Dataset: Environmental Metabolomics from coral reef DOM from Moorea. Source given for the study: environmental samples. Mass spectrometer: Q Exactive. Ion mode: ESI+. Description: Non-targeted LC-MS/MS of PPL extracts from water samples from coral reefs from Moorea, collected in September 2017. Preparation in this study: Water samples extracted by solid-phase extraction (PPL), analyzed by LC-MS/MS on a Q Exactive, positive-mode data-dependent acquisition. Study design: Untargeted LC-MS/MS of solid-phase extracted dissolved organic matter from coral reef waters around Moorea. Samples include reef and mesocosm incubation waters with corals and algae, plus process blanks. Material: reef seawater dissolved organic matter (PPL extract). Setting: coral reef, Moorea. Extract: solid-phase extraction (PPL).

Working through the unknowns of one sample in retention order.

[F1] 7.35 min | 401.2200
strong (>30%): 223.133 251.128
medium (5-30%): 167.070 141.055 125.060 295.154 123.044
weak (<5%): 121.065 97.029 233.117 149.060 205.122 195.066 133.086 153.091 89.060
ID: Low-mass fragments fit 167.070 C9H11O3+, 141.055 C7H9O3+, 125.060 C7H9O2+, 123.044 C7H7O2+. Tentative formulas, best first: C19H34N2O5P+ (score 0.11, explains 100%). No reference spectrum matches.

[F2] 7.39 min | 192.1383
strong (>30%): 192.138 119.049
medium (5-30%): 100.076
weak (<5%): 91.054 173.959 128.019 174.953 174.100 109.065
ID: [M+H]+ of C12H17NO; best candidate, uncertain: DEET, CCN(CC)C(=O)c1cccc(C)c1. Class: Benzene and substituted derivatives.
Peak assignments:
100.076 C5H10NO+ (loss of C7H8)
119.049 C8H7O+ (loss of C4H11N)
192.138 precursor
Chance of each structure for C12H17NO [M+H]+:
DEET, CCN(CC)C(=O)c1cccc(C)c1 52%
none of these 48%

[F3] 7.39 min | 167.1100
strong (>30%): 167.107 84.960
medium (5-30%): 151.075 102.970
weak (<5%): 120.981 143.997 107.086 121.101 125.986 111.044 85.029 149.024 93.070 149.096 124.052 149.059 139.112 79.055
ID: No confident formula. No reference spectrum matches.

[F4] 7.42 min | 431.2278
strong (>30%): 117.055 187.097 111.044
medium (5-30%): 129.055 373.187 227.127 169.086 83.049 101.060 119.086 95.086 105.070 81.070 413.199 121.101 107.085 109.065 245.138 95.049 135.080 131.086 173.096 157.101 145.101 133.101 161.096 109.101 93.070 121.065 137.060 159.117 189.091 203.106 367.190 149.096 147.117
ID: Tentative composition C21H35O9+. Possibly formed in the source.
Peak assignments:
81.070 C6H9+
83.049 C5H7O+
93.070 C7H9+
95.049 C6H7O+
95.086 C7H11+
101.060 C5H9O2+
105.070 C8H9+
107.085 C8H11+
109.065 C7H9O+
109.101 C8H13+
111.044 C6H7O2+
117.055 C5H9O3+
119.086 C9H11+
121.065 C8H9O+
121.101 C9H13+
129.055 C6H9O3+
131.086 C10H11+
133.101 C10H13+
135.080 C9H11O+
137.060 C8H9O2+
145.101 C11H13+
147.117 C11H15+
149.096 C10H13O+
157.101 C12H13+
159.117 C12H15+
161.096 C11H13O+
169.086 C9H13O3+
173.096 C12H13O+
187.097 C9H15O4+
189.091 C12H13O2+
203.106 C13H15O2+
227.127 C12H19O4+
245.138 C12H21O5+
373.187 C18H29O8+ (loss of C3H6O)

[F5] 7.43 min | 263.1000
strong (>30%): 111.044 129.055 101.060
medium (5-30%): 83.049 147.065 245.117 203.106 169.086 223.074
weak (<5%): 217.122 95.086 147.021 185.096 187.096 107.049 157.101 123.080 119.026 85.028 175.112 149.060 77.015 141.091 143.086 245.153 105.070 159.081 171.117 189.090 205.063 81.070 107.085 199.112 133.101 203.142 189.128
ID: Low-mass fragments fit 169.086 C9H13O3+, 147.065 C6H11O4+, 129.055 C6H9O3+, 111.044 C6H7O2+, 101.060 C5H9O2+, 83.049 C5H7O+. No confident formula. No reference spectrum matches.

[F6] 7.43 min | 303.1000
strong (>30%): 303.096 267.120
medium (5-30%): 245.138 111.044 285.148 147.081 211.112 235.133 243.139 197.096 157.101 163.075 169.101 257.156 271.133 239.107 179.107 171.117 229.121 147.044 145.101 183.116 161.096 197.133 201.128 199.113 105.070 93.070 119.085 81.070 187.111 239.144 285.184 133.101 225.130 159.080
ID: Low-mass fragments fit 169.101 C13H13+, 161.096 C11H13O+, 157.101 C12H13+, 145.101 C11H13+, 133.101 C10H13+, 119.085 C9H11+, 111.044 C6H7O2+, 105.070 C8H9+, 93.070 C7H9+, 81.070 C6H9+. No confident formula. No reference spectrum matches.

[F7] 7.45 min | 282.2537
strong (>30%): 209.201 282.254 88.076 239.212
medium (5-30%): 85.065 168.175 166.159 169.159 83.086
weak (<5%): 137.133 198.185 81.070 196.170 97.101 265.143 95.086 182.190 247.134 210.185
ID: Tentative formulas, best first: C16H32N3O+ (score 0.71, explains 96%). Assuming C16H32N3O+: fragments: 239.212 C14H27N2O+, 209.201 C13H25N2+, 169.159 C11H21O+, 168.175 C11H22N+, 166.159 C11H20N+, 88.076 C4H10NO+, 85.065 C5H9O+, 83.086 C6H11+. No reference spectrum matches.

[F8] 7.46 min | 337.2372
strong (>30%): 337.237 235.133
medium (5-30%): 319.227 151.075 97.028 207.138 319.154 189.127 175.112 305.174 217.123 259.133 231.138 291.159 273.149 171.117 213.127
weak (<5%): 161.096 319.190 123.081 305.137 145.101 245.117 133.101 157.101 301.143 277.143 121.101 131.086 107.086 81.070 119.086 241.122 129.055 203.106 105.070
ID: Tentatively PGB1, CCCCCC(O)C=CC1=C(CCCCCCC(=O)O)C(=O)CC1 or a related isomer (C20H32O4, [M+H]+).
Peak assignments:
81.070 C6H9+
97.028 C5H5O2+
105.070 C8H9+
107.086 C8H11+
119.086 C9H11+
121.101 C9H13+
123.081 C8H11O+
129.055 C6H9O3+
131.086 C10H11+
133.101 C10H13+
145.101 C11H13+
151.075 C9H11O2+
157.101 C12H13+
161.096 C11H13O+
171.117 C13H15+
175.112 C12H15O+
189.127 C13H17O+
207.138 C13H19O2+
235.133 C14H19O3+
319.227 C20H31O3+ (loss of H2O)
337.237 precursor
Chance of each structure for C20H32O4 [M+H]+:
PGB1, CCCCCC(O)C=CC1=C(CCCCCCC(=O)O)C(=O)CC1 13%
none of these 87%

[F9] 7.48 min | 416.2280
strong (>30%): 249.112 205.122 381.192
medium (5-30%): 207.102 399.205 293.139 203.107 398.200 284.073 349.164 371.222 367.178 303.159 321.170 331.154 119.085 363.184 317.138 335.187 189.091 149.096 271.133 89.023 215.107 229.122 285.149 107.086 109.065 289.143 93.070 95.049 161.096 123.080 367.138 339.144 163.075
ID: Probably not a sample metabolite as such: calcium adduct ion, CaC14H38N3O8+.

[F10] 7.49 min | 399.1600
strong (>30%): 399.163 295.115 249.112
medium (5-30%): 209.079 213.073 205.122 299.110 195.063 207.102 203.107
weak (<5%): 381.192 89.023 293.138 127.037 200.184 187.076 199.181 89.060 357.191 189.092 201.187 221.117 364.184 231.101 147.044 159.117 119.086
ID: Likely formula C17H28O9 ([M+Na]+, ion C17H28NaO9+).
Peak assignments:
89.023 C3H5O3+
127.037 C4H8NaO3+
195.063 C8H12NaO4+
203.107 C13H15O2+
205.122 C13H17O2+
207.102 C12H15O3+
209.079 C9H14NaO4+
213.073 C8H14NaO5+
249.112 C14H17O4+
293.138 C16H21O5+
295.115 C13H20NaO6+
299.110 C12H20NaO7+
399.163 precursor

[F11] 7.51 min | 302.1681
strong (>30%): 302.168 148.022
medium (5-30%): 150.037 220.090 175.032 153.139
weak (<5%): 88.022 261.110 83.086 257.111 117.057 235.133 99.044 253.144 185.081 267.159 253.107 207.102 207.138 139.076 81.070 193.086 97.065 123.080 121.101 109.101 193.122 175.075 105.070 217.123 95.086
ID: Tentative formulas, best first: C17H24N3S+ (score 0.12, explains 71%). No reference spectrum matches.

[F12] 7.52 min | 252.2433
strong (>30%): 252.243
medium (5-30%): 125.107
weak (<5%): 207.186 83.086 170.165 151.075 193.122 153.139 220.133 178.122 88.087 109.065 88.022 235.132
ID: [M+H]+ of C15H29N3; best candidate, uncertain: 2,3-dicyclohexyl-1,1-dimethylguanidine, CN(C)C(=NC1CCCCC1)NC1CCCCC1. Class: Organonitrogen compounds.
Peak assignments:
83.086 C6H11+
125.107 C7H13N2+
153.139 C9H17N2+ (loss of C6H13N)
170.165 C9H20N3+ (loss of C6H10)
207.186 C13H23N2+ (loss of C2H7N)
252.243 precursor
Chance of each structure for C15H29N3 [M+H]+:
2,3-dicyclohexyl-1,1-dimethylguanidine, CN(C)C(=NC1CCCCC1)NC1CCCCC1 50%
none of these 50%

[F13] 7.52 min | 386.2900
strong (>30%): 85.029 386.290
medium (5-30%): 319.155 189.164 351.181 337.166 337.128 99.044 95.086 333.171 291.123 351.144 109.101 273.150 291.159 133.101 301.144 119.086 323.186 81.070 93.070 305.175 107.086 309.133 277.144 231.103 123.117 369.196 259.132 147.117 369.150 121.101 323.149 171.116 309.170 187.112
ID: Tentative composition C21H40NO5+. A better scan would help confirm this.
Peak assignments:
81.070 C6H9+
85.029 C4H5O2+
93.070 C7H9+
95.086 C7H11+
99.044 C5H7O2+
107.086 C8H11+
109.101 C8H13+
119.086 C9H11+
121.101 C9H13+
123.117 C9H15+
133.101 C10H13+
147.117 C11H15+
171.116 C13H15+
187.112 C13H15O+
189.164 C14H21+
386.290 precursor

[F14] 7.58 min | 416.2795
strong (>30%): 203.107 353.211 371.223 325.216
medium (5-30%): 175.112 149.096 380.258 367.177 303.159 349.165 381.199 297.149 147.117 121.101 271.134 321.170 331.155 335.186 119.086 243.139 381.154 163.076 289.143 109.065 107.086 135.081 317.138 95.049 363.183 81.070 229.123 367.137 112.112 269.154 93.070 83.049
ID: Tentative composition C25H38NO4+.
Peak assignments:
81.070 C6H9+
83.049 C5H7O+
93.070 C7H9+
95.049 C6H7O+
107.086 C8H11+
109.065 C7H9O+
112.112 C7H14N+
119.086 C9H11+
121.101 C9H13+
135.081 C9H11O+
147.117 C11H15+
149.096 C10H13O+
163.076 C10H11O2+
175.112 C12H15O+
203.107 C13H15O2+
229.123 C15H17O2+
269.154 C18H21O2+
271.134 C17H19O3+
289.143 C17H21O4+
303.159 C18H23O4+
325.216 C22H29O2+ (loss of C3H9NO2)
353.211 C23H29O3+ (loss of C2H9NO)
371.223 C23H31O4+ (loss of C2H7N)
380.258 C25H34NO2+ (loss of 2 H2O)
Chance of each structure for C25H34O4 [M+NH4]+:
CC(=CC=CC(C)CCC=C(C)CC1OC(=O)C(C)=C1O)CCCc1ccoc1 13%
CC(=CC=CC(C)CCCC(C)C=C1OC(=O)C(C)=C1O)CCCc1ccoc1 9%
none of these 78%

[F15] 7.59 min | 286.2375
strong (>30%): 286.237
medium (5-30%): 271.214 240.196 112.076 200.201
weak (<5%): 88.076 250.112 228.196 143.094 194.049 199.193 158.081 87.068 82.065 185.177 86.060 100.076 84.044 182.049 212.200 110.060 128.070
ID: Tentative composition C16H32NO3+.
Peak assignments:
82.065 C5H8N+
86.060 C4H8NO+
88.076 C4H10NO+
100.076 C5H10NO+
112.076 C6H10NO+
158.081 C7H12NO3+
200.201 C12H26NO+ (loss of C4H6O2)
228.196 C13H26NO2+ (loss of C3H6O)
240.196 C14H26NO2+ (loss of C2H6O)
286.237 precursor

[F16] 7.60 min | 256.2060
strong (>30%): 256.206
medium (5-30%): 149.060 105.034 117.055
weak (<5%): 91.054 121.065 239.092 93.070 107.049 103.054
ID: Tentative composition C18H26N+. Possibly formed in the source.
